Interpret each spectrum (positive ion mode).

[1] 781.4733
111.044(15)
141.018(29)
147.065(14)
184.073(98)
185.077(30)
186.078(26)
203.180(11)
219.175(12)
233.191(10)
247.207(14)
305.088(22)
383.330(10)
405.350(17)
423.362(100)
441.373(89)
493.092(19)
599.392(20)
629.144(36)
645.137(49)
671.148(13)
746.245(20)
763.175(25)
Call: Small ions: 147.065 C6H11O4+, 141.018 C6H5O4+, 111.044 C6H7O2+. tR 405 s.

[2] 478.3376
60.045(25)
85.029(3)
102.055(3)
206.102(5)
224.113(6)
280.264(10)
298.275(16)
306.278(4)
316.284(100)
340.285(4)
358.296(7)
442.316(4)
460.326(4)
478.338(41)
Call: A weak lead: HexCer 18:0;O2, C24H47NO8, [M+H]+. Estimated probability 0.62. tR 407 s.
Annotated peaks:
m/z 60.045 C2H6NO+
m/z 206.102 C8H16NO5+
m/z 224.113 C8H18NO6+
m/z 280.264 C18H34NO+ (loss of C6H14O7)
m/z 298.275 C18H36NO2+ (loss of C6H12O6)
m/z 316.284 C18H38NO3+ (loss of C6H10O5)
m/z 358.296 C20H40NO4+ (loss of C4H8O4)
m/z 442.316 C24H44NO6+ (loss of 2 H2O)
m/z 460.326 C24H46NO7+ (loss of H2O)
m/z 478.338 C24H48NO8+ (precursor)

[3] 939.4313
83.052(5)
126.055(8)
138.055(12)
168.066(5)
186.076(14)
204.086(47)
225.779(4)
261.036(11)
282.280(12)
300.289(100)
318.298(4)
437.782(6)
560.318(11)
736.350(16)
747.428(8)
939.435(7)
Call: Neutral losses: C8H13NO5 to 736.350. Small ions: 168.066 C8H10NO3+, 138.055 C7H8NO2+, 126.055 C6H8NO2+. tR 408 s.

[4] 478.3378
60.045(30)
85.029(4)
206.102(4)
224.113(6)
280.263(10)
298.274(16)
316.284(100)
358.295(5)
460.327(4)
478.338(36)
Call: A weak lead: HexCer 18:0;O2, C24H47NO8, [M+H]+. Estimated probability 0.62. tR 408 s.
Annotated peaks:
m/z 60.045 C2H6NO+
m/z 85.029 C4H5O2+
m/z 206.102 C8H16NO5+
m/z 224.113 C8H18NO6+
m/z 280.263 C18H34NO+ (loss of C6H14O7)
m/z 298.274 C18H36NO2+ (loss of C6H12O6)
m/z 316.284 C18H38NO3+ (loss of C6H10O5)
m/z 358.295 C20H40NO4+ (loss of C4H8O4)
m/z 478.338 C24H48NO8+ (precursor)

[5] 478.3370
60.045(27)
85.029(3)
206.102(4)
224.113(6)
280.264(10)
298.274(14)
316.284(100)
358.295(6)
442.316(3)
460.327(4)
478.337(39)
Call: A weak lead: HexCer 18:0;O2, C24H47NO8, [M+H]+. Estimated probability 0.62. tR 406 s.
Annotated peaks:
m/z 60.045 C2H6NO+
m/z 224.113 C8H18NO6+
m/z 280.264 C18H34NO+ (loss of C6H14O7)
m/z 298.274 C18H36NO2+ (loss of C6H12O6)
m/z 316.284 C18H38NO3+ (loss of C6H10O5)
m/z 358.295 C20H40NO4+ (loss of C4H8O4)
m/z 460.327 C24H46NO7+ (loss of H2O)
m/z 478.337 C24H48NO8+ (precursor)

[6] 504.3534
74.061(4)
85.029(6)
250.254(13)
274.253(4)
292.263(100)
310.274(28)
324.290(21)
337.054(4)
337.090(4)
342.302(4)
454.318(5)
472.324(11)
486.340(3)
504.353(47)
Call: Probably HexCer 20:1;O2, C26H49NO8, as [M+H]+. Estimated probability 0.76. tR 408 s.
Annotated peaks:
m/z 85.029 C4H5O2+
m/z 250.254 C17H32N+
m/z 274.253 C19H32N+
m/z 292.263 C19H34NO+
m/z 310.274 C19H36NO2+ (loss of C7H14O6)
m/z 324.290 C20H38NO2+ (loss of C6H12O6)
m/z 454.318 C25H44NO6+ (loss of CH6O2)
m/z 504.353 C26H50NO8+ (precursor)

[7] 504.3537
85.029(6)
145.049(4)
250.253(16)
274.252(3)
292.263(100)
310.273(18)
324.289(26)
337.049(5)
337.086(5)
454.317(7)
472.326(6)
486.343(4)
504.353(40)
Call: Probably HexCer 20:1;O2, C26H49NO8, as [M+H]+. Estimated probability 0.76. tR 407 s.
Annotated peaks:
m/z 85.029 C4H5O2+
m/z 145.049 C6H9O4+
m/z 250.253 C17H32N+
m/z 292.263 C19H34NO+
m/z 310.273 C19H36NO2+ (loss of C7H14O6)
m/z 324.289 C20H38NO2+ (loss of C6H12O6)
m/z 454.317 C25H44NO6+ (loss of CH6O2)
m/z 472.326 C25H46NO7+ (loss of CH4O)
m/z 504.353 C26H50NO8+ (precursor)

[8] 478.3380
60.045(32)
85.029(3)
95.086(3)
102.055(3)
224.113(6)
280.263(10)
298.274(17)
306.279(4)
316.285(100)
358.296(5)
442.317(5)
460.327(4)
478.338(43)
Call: A weak lead: HexCer 18:0;O2, C24H47NO8, [M+H]+. Estimated probability 0.62. tR 407 s.
Annotated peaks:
m/z 60.045 C2H6NO+
m/z 224.113 C8H18NO6+
m/z 280.263 C18H34NO+ (loss of C6H14O7)
m/z 298.274 C18H36NO2+ (loss of C6H12O6)
m/z 316.285 C18H38NO3+ (loss of C6H10O5)
m/z 358.296 C20H40NO4+ (loss of C4H8O4)
m/z 442.317 C24H44NO6+ (loss of 2 H2O)
m/z 478.338 C24H48NO8+ (precursor)

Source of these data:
Organism: Dalbergia ecastaphyllum
Mass spectrometer: Orbitrap Fusion
Setting: botanical garden, adult live plants
Data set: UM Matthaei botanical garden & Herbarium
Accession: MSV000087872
